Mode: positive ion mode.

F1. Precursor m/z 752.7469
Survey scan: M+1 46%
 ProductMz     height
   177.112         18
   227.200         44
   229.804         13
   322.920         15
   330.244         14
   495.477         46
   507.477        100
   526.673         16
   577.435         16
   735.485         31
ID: Candidate ion formulas, none certain: C48H98NO4+ (score 0.24, explains 32%). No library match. Retention time: 13.2 min. CE 35.

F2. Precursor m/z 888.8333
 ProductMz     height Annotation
   236.237         14 C16H30N+
   253.157         11 C18H21O+
   264.268        100 C18H34N+
   284.294         12 C18H38NO+
   410.860         14
   486.299         12
   487.587         15
   589.517         18 C38H69O4+
   606.616         16 C40H80NO2+
   870.858         29
ID: Ion formula probably C57H110NO5+. A better scan would help confirm this. The spectrum may be mixed. Retention time: 13.2 min. CE 35.

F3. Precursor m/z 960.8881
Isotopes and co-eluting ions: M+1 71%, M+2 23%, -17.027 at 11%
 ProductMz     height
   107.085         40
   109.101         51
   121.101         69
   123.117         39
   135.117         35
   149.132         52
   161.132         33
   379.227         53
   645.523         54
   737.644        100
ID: By mass alone: 161.132 C12H17+, 149.132 C11H17+, 135.117 C10H15+, 123.117 C9H15+, 121.101 C9H13+, 109.101 C8H13+, 107.085 C8H11+. No formula scored well. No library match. Retention time: 13.2 min. CE 35.

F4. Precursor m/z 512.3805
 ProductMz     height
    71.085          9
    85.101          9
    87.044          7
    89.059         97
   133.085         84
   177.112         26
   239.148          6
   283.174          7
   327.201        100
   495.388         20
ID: By mass alone: 89.059 C4H9O2+, 87.044 C4H7O2+, 85.101 C6H13+, 71.085 C5H11+. Commonly read as 89.059 (polyethylene glycol unit), though other structures fit. No formula scored well. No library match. Retention time: 13.2 min. CE 35.

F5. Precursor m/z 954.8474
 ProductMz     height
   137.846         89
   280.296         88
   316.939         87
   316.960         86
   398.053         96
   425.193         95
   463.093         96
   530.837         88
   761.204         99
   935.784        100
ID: Ion formula probably C61H112NO6+. Some main peaks are unassigned, so the spectrum may be mixed. Retention time: 13.2 min. CE 35.

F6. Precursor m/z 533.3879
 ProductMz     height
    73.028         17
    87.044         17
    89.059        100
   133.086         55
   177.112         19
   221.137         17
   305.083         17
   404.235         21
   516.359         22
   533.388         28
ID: By mass alone: 89.059 C4H9O2+, 87.044 C4H7O2+, 73.028 C3H5O2+. Commonly read as 89.059 (polyethylene glycol unit), though other structures fit. No formula scored well. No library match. The spectrum may be mixed. Retention time: 13.2 min. CE 35.

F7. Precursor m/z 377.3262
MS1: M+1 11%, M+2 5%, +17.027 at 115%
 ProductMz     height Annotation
    73.028         47  C3H5O2+
    85.101         50   C6H13+
    87.044         39  C4H7O2+
    89.059         56
   128.107         25
   151.096        100 C6H15O4+
   195.122         39 C8H19O5+
   211.854         30
ID: [M+H]+ of C21H44O5; a weak lead is 2-[2-[2-(2-tridecoxyethoxy)ethoxy]ethoxy]ethanol, CCCCCCCCCCCCCOCCOCCOCCOCCO or something close to it. A better scan would help confirm this. Retention time: 13.2 min. CE 35.
Ranked candidates for C21H44O5 [M+H]+: 0.51 2-[2-[2-(2-tridecoxyethoxy)ethoxy]ethoxy]ethanol, CCCCCCCCCCCCCOCCOCCOCCOCCO; 0.49 not listed

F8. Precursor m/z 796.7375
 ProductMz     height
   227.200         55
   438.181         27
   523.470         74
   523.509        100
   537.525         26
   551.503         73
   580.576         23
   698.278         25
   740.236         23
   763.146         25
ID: The ion is C49H98NO6+. The spectrum may be mixed. Retention time: 13.3 min. CE 35.

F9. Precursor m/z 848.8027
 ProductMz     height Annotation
    89.059         18
   133.086         32
   186.058         21
   281.833         13
   493.527         13
   549.523        100 C36H69O3+
   561.524         22 C37H69O3+
   575.497         13
   577.554         47 C38H73O3+
   809.285         14
ID: Ion formula probably C54H106NO5+. Retention time: 13.3 min. CE 35.

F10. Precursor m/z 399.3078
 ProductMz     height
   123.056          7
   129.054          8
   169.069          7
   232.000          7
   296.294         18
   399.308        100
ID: Ion formula probably C21H44NaO5+. This ion alone may not settle the call. Retention time: 13.3 min. CE 35.

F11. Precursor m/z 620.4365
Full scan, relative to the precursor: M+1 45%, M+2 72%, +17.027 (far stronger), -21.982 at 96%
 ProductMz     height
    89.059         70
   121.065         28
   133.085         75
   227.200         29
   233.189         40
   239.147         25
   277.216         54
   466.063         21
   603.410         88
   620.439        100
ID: Mass differences fit NH3 to 603.410. By mass alone: 121.065 C8H9O+, 89.059 C4H9O2+. Commonly read as 89.059 (polyethylene glycol unit), though other structures fit. No formula scored well. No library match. Retention time: 13.3 min. CE 35.

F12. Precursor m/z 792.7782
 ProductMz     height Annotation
    87.044         33  C4H7O2+
    89.059         92
   133.085        100
   177.112         31
   404.719         16
   535.507         32 C35H67O3+
   547.508         76
   615.399         19
   721.727         18
   785.612         19
ID: Ion formula probably C51H102NO4+. This ion alone may not settle the call. The spectrum may be mixed. Retention time: 13.3 min. CE 35.

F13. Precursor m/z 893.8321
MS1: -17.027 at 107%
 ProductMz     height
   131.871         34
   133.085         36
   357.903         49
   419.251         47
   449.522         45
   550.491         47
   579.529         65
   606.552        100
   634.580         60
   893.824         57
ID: The ion is C56H110NO6+. What was isolated is the M+1 isotope of that ion. Retention time: 13.3 min. CE 35.

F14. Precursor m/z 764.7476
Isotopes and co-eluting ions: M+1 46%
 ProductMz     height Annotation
    95.085         89   C7H11+
    97.101         80   C7H13+
   135.116         77  C10H15+
   237.221         53 C16H29O+
   251.236         91 C17H31O+
   263.236         78 C18H31O+
   269.246         79 C17H33O2+
   283.263        100 C18H35O2+
   284.126         53
   521.492        100 C34H65O3+
ID: Ion formula probably C49H98NO4+. A better scan would help confirm this. Retention time: 13.3 min. CE 35.

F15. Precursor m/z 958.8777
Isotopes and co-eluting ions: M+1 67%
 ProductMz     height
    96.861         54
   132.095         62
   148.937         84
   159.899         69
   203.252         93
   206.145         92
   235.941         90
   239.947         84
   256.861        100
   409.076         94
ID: Ion formula probably C61H116NO6+. Some main peaks are unassigned, so the spectrum may be mixed. Retention time: 13.3 min. CE 35.

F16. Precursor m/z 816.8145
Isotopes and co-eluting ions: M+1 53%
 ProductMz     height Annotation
    95.085         62   C7H11+
    97.101         34   C7H13+
   109.101         52   C8H13+
   111.116         25   C8H15+
   121.101         26   C9H13+
   123.116         27   C9H15+
   133.086         27
   735.772         39 C53H99+ loss of CH7NO3
   763.768         58 C54H99O+ loss of 2 H2O + NH3
   781.778        100 C54H101O2+ loss of H2O + NH3
ID: Ion formula probably C54H106NO3+. Retention time: 13.3 min. CE 35.
Ranked candidates for C54H102O3 [M+NH4]+: 0.10 C=CCCCCCCCCCCCCCCCC(O)C(CC=CCCCCC)OC(CC=CCCCCC)C(O)CCCCCCCCCCCCCCCC=C; 0.07 C=C1C(=O)OC(C)(CCCCCCCCCCCCCCCCCCCCCCCCCCCCCCCCCCCCC=CCCCCCCCCCC)C1O (in silico); 0.05 3-pentacont-1-enyloxolane-2,5-dione, CCCCCCCCCCCCCCCCCCCCCCCCCCCCCCCCCCCCCCCCCCCCCCCCC=CC1CC(=O)OC1=O; 0.78 not listed

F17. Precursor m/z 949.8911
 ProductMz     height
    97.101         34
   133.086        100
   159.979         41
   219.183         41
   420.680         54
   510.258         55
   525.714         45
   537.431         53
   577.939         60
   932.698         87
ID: Ion formula probably C59H117N2O6+. This ion alone may not settle the call. Retention time: 13.3 min. CE 35.

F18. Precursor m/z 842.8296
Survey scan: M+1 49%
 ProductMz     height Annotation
    93.070         19    C7H9+
    95.085         74   C7H11+
    97.101         20   C7H13+
   109.101         38   C8H13+
   121.101         28   C9H13+
   123.116         29   C9H15+
   761.784         28
   771.774         23 C56H99+ loss of H9NO3
   789.786         42
   807.795        100 C56H103O2+ loss of H2O + NH3
ID: Ion formula probably C56H108NO3+. Retention time: 13.3 min. CE 35.

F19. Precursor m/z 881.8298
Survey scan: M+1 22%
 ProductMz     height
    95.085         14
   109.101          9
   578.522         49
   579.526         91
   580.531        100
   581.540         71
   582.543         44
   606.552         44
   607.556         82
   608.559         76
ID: By mass alone: 109.101 C8H13+, 95.085 C7H11+. No formula scored well. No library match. Retention time: 13.4 min. CE 35.

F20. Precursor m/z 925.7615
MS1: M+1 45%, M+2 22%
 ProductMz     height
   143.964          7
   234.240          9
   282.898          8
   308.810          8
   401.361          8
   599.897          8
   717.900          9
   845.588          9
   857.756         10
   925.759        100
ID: The ion is C57H106KO6+. This ion alone may not settle the call. Retention time: 13.4 min. CE 35.

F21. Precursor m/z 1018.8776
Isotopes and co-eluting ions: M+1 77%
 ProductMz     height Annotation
   131.049         33   C9H7O+
   173.059        100 C11H9O2+
   229.122         23 C15H17O2+
   335.200         20 C23H27O2+
   377.211         18 C25H29O3+
   433.273         18 C29H37O3+
   443.351         26 C29H47O3+
   647.501         31 C43H67O4+
   703.564         69 C47H75O4+
   731.560         18
ID: Ion formula probably C66H116NO6+. Retention time: 13.4 min. CE 35.

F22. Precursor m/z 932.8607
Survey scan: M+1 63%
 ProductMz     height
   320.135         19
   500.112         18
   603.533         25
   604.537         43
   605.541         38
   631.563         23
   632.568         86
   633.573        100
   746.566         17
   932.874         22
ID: The ion is C59H114NO6+. Retention time: 13.4 min. CE 35.

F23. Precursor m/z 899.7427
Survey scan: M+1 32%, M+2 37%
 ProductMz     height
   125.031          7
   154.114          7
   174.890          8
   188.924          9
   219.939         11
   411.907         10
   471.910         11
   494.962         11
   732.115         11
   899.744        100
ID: The ion is C55H104KO6+. This ion alone may not settle the call. Retention time: 13.4 min. CE 35.

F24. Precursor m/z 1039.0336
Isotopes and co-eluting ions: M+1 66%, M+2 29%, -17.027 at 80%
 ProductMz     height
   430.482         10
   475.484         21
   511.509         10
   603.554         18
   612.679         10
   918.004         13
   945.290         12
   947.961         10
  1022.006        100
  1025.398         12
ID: Mass differences fit NH3 to 1022.006. No formula scored well. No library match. Retention time: 13.4 min. CE 35.

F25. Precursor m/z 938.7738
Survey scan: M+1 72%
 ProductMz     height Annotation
    95.085         50   C7H11+
    97.101         73   C7H13+
   107.085         44   C8H11+
   109.101         44   C8H13+
   121.101        100   C9H13+
   137.133         53  C10H17+
   168.179         50
   187.075         92 C12H11O2+
   215.823         60
   885.482         74
ID: Ion formula probably C57H105NNaO7+. This ion alone may not settle the call. Retention time: 13.4 min. CE 35.

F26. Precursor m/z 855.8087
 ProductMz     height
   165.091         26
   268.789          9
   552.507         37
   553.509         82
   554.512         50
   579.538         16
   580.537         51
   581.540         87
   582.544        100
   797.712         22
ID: Ion formula probably C52H107N2O6+. This ion alone may not settle the call. Retention time: 13.4 min. CE 35.

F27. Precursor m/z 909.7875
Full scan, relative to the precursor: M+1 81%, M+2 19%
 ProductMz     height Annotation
    95.085          1   C7H11+
   101.086          1
   101.090          2
   109.101          1   C8H13+
   133.085          1
   603.533          2
   605.549          3 C39H73O4+
   625.515          3 C39H70NaO4+
   627.531          4
   909.785        100 precursor
ID: Ion C57H106NaO6+, likely [M+Na]+ of C57H106O6; structure open. Class: Glycerolipids. Retention time: 13.4 min. CE 35.

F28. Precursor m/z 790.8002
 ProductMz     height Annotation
    89.059        100
    97.101         32   C7H13+
   109.101         24   C8H13+
   133.085         94
   177.112         47
   315.288         24 C19H39O3+
   591.357         35
   709.759         23 C51H97+ loss of CH7NO3
   737.753         57 C52H97O+ loss of 2 H2O + NH3
   773.561         57
ID: Ion formula probably C52H104NO3+. The spectrum may be mixed. Retention time: 13.4 min. CE 35.

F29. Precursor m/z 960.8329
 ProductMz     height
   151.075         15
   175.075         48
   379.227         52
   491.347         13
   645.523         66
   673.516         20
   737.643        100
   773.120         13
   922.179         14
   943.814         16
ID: Ion formula probably C61H111NNaO5+. This ion alone may not settle the call. Retention time: 13.5 min. CE 35.

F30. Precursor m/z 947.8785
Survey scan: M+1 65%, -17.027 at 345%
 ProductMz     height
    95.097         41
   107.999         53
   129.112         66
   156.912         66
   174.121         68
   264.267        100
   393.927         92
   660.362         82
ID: Ion formula probably C60H116NO6+. What was isolated is the M+1 isotope of that ion. Retention time: 13.5 min. CE 35.

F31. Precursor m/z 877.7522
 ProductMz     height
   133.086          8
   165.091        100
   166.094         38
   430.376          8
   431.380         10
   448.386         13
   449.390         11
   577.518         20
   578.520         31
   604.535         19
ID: No formula scored well. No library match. Retention time: 13.5 min. CE 35.

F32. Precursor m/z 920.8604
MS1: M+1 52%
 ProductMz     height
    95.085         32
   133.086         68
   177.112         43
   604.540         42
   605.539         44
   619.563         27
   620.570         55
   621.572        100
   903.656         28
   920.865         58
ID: Ion formula probably C58H114NO6+. Retention time: 13.5 min. CE 35.

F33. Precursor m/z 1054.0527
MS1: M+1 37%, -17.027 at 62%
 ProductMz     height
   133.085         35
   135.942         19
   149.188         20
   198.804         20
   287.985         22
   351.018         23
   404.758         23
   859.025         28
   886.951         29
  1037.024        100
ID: Mass differences fit NH3 to 1037.024. No formula scored well. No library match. Retention time: 13.5 min. CE 35.

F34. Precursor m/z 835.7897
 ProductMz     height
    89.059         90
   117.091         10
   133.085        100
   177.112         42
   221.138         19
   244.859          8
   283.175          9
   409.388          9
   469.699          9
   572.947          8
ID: By mass alone: 117.091 C6H13O2+, 89.059 C4H9O2+. Commonly read as 89.059 (polyethylene glycol unit), though other structures fit. No formula scored well. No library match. Retention time: 13.5 min. CE 35.

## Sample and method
Organism or sample type: Homo sapiens
Instrument: Obitrap ID-X Tribrid
Sample: clinical group: deceased body donor; decomposition stage: Skeletonised; material: tibial bone; time: 219 days post-mortem; method: reversed-phase C18, positive ESI, lipidomics
Data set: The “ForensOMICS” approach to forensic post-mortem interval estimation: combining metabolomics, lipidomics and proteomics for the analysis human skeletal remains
